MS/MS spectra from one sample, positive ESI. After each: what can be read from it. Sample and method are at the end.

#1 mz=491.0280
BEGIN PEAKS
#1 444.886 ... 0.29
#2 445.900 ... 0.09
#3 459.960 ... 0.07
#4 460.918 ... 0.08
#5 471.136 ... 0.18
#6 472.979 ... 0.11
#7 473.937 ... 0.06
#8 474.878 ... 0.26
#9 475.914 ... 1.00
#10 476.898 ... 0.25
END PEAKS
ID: Likely inorganic or metal-containing ion. Elutes at 8.0 min.

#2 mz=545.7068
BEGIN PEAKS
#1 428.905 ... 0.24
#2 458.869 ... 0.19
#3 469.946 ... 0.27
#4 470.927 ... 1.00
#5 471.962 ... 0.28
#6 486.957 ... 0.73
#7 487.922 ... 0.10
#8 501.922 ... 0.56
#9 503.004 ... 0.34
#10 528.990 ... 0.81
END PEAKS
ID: Likely inorganic or metal-containing ion. Elutes at 9.0 min.

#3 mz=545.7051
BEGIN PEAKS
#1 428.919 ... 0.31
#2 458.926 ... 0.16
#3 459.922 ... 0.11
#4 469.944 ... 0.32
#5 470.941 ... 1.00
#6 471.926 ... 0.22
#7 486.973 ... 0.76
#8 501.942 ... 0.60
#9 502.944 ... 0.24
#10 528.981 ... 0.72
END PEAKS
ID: Likely inorganic or metal-containing ion. Elutes at 9.2 min.

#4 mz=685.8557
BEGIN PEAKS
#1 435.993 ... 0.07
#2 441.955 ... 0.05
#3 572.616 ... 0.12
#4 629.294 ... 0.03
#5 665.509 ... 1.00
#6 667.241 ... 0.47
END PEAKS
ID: Likely inorganic or metal-containing ion. Elutes at 15.1 min.

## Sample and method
Organism: Fungi
Mass spectrometer: amaZon X
Study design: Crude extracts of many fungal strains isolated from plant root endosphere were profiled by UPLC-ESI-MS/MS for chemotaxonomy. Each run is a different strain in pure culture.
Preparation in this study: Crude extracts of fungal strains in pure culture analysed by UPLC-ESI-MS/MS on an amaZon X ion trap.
Sample metadata: material: crude extract of pure fungal culture; setting: root endosphere isolate; method: UPLC-ESI-MS/MS, amaZon X
Study: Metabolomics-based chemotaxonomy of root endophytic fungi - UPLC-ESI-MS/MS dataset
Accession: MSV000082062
